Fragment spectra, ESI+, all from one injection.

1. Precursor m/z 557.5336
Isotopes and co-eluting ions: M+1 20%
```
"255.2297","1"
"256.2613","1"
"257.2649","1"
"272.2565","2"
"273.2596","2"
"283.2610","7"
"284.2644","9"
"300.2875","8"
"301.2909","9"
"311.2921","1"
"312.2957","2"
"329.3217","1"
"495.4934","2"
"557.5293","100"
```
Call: Best ion formula, uncertain: C34H70NO4+. The selected precursor is its M+1 isotope peak. RT = 572 s Energy setting: 27.

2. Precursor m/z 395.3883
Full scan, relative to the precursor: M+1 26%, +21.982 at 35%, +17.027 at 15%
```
"81.0695","7" = C6H9+
"83.0850","7" = C6H11+
"85.1006","4" = C6H13+
"95.0850","13" = C7H11+
"97.1006","10" = C7H13+
"99.0797","2" = C6H11O+
"107.0846","1" = C8H11+
"109.1005","10" = C8H13+
"111.1162","4" = C8H15+
"113.0953","4" = C7H13O+
"121.1005","4" = C9H13+
"123.1160","6" = C9H15+
"127.1110","6" = C8H15O+
"135.1157","4" = C10H15+
"137.1313","3" = C10H17+
"141.1262","2" = C9H17O+
"149.1310","3" = C11H17+
"151.1466","2" = C11H19+
"162.1154","1"
"163.1464","2" = C12H19+
"165.1631","1" = C12H21+
"195.1216","1"
"207.2090","1" = C15H27+
"219.2089","1"
"233.2241","2"
"297.2775","1" = C19H37O2+ loss of C7H14
"359.3655","2" = C26H47+ loss of 2 H2O
"395.3853","100" = precursor
```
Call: A weak lead: FA 26:1, C26H50O2, [M+H]+. RT = 569 s Energy setting: 27.

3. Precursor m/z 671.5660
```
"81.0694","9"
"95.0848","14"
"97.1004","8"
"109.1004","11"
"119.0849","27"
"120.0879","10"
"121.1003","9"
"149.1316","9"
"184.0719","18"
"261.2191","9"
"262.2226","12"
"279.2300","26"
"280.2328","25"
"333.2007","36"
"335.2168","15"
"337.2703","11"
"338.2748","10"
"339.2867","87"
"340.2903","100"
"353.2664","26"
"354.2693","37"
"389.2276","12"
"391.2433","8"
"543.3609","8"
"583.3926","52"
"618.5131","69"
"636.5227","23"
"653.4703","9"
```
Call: The ion is C39H76NO7+. The selected precursor is its M+1 isotope peak. The spectrum may be mixed. RT = 569 s Energy setting: 27.

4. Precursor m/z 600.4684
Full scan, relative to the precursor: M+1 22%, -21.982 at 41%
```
"81.0692","1" = C6H9+
"89.0592","3" = C4H9O2+
"95.0848","1" = C7H11+
"99.0796","1" = C6H11O+
"133.0850","3" = C6H13O3+
"149.1314","1" = C11H17+
"155.1053","1" = C9H15O2+
"195.1368","2" = C12H19O2+
"197.0791","1" = C10H13O4+
"203.1263","1" = C10H19O4+
"213.1471","1" = C12H21O3+
"259.2036","1" = C18H27O+
"277.2143","5" = C18H29O2+
"283.2608","1" = C18H35O2+
"285.2404","1" = C17H33O3+
"291.2303","1" = C19H31O2+
"295.2245","1" = C18H31O3+
"304.2293","1"
"309.2398","1" = C19H33O3+
"313.2718","2" = C19H37O3+
"317.2059","1"
"318.2097","1"
"319.2220","7"
"320.2254","8"
"344.3137","1"
"407.1479","1"
"415.2511","1" = C18H39O10+
"600.4638","100" = precursor
```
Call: Best ion formula, uncertain: C30H66NO10+. RT = 565 s Energy setting: 27.

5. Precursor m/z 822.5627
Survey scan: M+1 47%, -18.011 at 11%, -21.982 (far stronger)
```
"86.0959","8" = C5H12N+
"146.9808","4" = C2H5NaO4P+
"184.0721","18"
"639.4914","100"
"754.5340","2"
"763.4826","22" = C41H73NaO9P+ loss of C3H9N
```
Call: Likely the lipid PC 36:3;O (C44H82NO9P, [M+Na]+). This scan alone may not settle the call. RT = 571 s Energy setting: 27.

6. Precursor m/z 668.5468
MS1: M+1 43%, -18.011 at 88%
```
"81.0692","4"
"93.0691","3"
"95.0851","6" = C7H11+
"97.1007","4" = C7H13+
"107.0847","4"
"109.1005","7" = C8H13+
"121.1004","5" = C9H13+
"125.0956","5" = C8H13O+
"135.1160","7" = C10H15+
"139.1107","4"
"147.1156","3"
"149.1313","4"
"171.1002","4"
"189.1108","6" = C9H17O4+
"227.1260","3"
"249.2196","3"
"259.2038","4"
"265.2509","4" = C18H33O+
"277.2143","30" = C18H29O2+
"295.2250","12" = C18H31O3+
"337.2708","6" = C21H37O3+
"339.2869","100" = C21H39O3+
"351.2507","17" = C21H35O4+
"369.2611","40" = C21H37O5+
"493.3857","4"
"533.4164","3"
"615.4940","12" = C39H67O5+ loss of 2 H2O + NH3
"633.5048","40" = C39H69O6+ loss of H2O + NH3
```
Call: Best ion formula, uncertain: C39H74NO7+. RT = 572 s Energy setting: 27.

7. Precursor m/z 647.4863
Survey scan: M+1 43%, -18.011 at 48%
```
"184.0719","4" = C9H12O4+•
"313.2714","1" = C19H37O3+
"335.2167","13" = C18H32NaO4+
"391.2425","8" = C21H36NaO5+
"647.4808","100" = precursor
```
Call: Ion C37H68NaO7+, likely [M+Na]+ of C37H68O7; structure open. This scan alone may not settle the call. RT = 565 s Energy setting: 27.

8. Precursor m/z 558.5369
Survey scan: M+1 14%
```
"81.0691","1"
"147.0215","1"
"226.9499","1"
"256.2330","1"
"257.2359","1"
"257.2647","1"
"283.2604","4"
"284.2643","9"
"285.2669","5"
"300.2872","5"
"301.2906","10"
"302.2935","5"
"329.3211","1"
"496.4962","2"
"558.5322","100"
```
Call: Best ion formula, uncertain: C34H70NO4+. The selected precursor is its M+2 isotope peak. RT = 565 s Energy setting: 27.

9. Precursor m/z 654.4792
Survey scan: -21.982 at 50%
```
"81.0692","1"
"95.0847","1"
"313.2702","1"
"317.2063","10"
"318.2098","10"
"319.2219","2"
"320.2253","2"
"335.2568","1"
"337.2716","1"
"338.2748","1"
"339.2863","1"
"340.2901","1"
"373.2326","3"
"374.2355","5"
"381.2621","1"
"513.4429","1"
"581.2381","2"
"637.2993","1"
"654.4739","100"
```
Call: Best ion formula, uncertain: C39H66NaO6+. The selected precursor is its M+1 isotope peak. RT = 571 s Energy setting: 27.

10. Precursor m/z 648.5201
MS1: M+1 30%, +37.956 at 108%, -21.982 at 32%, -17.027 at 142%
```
"81.0695","12" = C6H9+
"93.0694","9" = C7H9+
"95.0850","17" = C7H11+
"99.0799","7" = C6H11O+
"107.0850","8" = C8H11+
"109.1004","11" = C8H13+
"121.1003","16" = C9H13+
"133.1004","8" = C10H13+
"135.1159","18" = C10H15+
"145.1002","5" = C11H13+
"147.1159","10" = C11H15+
"149.1314","11" = C11H17+
"159.1161","7" = C12H15+
"161.1314","9" = C12H17+
"163.1470","5" = C12H19+
"179.1418","57" = C12H19O+
"184.0720","6"
"259.2039","9" = C18H27O+
"261.2196","8" = C18H29O+
"277.2141","54" = C18H29O2+
"279.2296","6" = C18H31O2+
"335.2194","8" = C20H31O4+
"335.2555","35" = C21H35O3+
"336.2198","8"
"337.2712","100" = C21H37O3+
"351.2504","24" = C21H35O4+
"353.2652","11" = C21H37O4+
"613.4784","96" = C39H65O5+ loss of H2O + NH3
```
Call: Best ion formula, uncertain: C39H70NO6+. RT = 573 s Energy setting: 27.

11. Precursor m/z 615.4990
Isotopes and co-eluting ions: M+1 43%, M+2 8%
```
"81.0693","6" = C6H9+
"83.0849","3"
"89.0592","6"
"91.0538","6" = C7H7+
"93.0693","3"
"95.0849","8" = C7H11+
"105.0691","4" = C8H9+
"107.0846","4" = C8H11+
"109.1004","6" = C8H13+
"121.1003","5" = C9H13+
"133.1003","100" = C10H13+
"135.1158","4"
"147.0795","19" = C10H11O+
"147.1156","4"
"149.0952","3"
"153.0899","4" = C9H13O2+
"163.1467","4"
"261.2191","3"
"277.2148","5" = C18H29O2+
"278.2177","6"
"279.2295","4" = C18H31O2+
"295.2248","4" = C18H31O3+
"333.2015","11"
"337.2713","5" = C21H37O3+
"523.4483","7" = C36H59O2+ loss of C3H8O3
"541.4590","4"
"597.4850","11" = C39H65O4+ loss of H2O
"615.4956","65" = precursor
```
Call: Best ion formula, uncertain: C39H67O5+. RT = 567 s Energy setting: 27.

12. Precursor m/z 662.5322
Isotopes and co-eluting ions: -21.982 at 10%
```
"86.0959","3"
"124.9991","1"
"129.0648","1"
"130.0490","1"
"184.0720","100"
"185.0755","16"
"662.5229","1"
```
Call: Lipid SM 31:1;O2 (C36H73N2O6P, [M+H]+); chains and positions are not fixed. The selected precursor is its M+1 isotope peak. RT = 567 s Energy setting: 27.

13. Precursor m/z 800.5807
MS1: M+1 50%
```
"86.0960","3"
"104.1064","1"
"124.9991","1"
"184.0721","100" = C5H15NO4P+
"617.4503","2"
"800.5756","3" = precursor
```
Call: A weak lead: PC 36:3;O, C44H82NO9P, [M+H]+. RT = 566 s Energy setting: 27.

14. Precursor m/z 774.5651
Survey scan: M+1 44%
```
"86.0959","3"
"124.9990","1"
"184.0720","100" = C5H15NO4P+
"774.5587","4" = precursor
```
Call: Ion C42H81NO9P+, likely [M+H]+ of C42H80NO9P; structure open. Likely class: Glycerophospholipids. RT = 570 s Energy setting: 27.

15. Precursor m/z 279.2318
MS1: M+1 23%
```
"80.9472","6"
"81.0694","82" = C6H9+
"83.0848","6" = C6H11+
"85.0642","4" = C5H9O+
"93.0694","15" = C7H9+
"95.0850","91" = C7H11+
"99.0797","5" = C6H11O+
"105.0692","5" = C8H9+
"107.0849","16" = C8H11+
"109.1005","42" = C8H13+
"119.0845","8" = C9H11+
"121.1004","18" = C9H13+
"123.1161","19" = C9H15+
"131.0846","12" = C10H11+
"133.1002","9" = C10H13+
"135.1159","17" = C10H15+
"137.1316","12" = C10H17+
"145.1001","8" = C11H13+
"147.1158","11" = C11H15+
"149.0223","100"
"149.1313","10" = C11H17+
"151.1468","5" = C11H19+
"159.1156","5"
"163.1104","5" = C11H15O+
"163.1468","5" = C12H19+
"173.1313","11"
"261.2193","6" = C18H29O+ loss of H2O
"279.2300","14" = precursor
```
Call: The ion is C18H31O2+. Possibly formed in the source. RT = 567 s Energy setting: 27.

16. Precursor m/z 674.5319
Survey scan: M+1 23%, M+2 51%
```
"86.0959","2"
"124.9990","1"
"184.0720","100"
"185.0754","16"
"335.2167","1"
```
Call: Lipid SM 32:2;O2 (C37H73N2O6P, [M+H]+); chains and positions are not fixed. The selected precursor is its M+1 isotope peak. RT = 567 s Energy setting: 27.

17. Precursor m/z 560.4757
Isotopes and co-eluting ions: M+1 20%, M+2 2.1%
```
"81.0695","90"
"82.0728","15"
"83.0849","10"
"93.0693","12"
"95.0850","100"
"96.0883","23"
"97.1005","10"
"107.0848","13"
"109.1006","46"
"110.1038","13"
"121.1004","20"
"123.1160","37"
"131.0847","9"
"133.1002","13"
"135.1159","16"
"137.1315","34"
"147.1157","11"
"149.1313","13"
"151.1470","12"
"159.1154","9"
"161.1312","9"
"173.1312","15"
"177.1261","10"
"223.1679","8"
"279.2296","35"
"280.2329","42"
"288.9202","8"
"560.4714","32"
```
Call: Best ion formula, uncertain: C36H63O4+. The selected precursor is its M+1 isotope peak. RT = 570 s Energy setting: 27.

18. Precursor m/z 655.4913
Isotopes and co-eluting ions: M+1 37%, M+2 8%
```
"184.0719","1" = C9H12O4+•
"301.2116","3" = C18H30NaO2+
"319.2220","9" = C18H32NaO3+
"337.2708","2" = C21H37O3+
"359.2535","1" = C21H36NaO3+
"375.2477","6" = C21H36NaO4+
"655.4860","100" = precursor
```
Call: Best ion formula, uncertain: C39H68NaO6+. RT = 565 s Energy setting: 27.

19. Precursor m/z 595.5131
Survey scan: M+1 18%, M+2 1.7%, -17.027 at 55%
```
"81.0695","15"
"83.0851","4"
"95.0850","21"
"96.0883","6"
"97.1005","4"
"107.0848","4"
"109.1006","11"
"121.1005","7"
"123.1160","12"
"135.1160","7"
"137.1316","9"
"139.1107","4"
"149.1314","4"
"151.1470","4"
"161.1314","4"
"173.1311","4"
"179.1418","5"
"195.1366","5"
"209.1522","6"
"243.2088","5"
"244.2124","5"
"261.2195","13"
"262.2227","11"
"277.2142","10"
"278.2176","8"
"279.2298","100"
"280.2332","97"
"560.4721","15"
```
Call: Ion C36H68NO5+, likely [M+NH4]+ of C36H64O5; structure open. The selected precursor is its M+1 isotope peak. RT = 572 s Energy setting: 27.

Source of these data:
Organism or sample type: Helicoverpa armigera
MS platform: Thermo Fusion Tribrid Orbitrap
Method: positive mode
Material: whole larvae
Time: late response (48 h)
Treatment: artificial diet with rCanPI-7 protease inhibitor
Medium: artificial diet
Sample: sample source: Late
Dataset: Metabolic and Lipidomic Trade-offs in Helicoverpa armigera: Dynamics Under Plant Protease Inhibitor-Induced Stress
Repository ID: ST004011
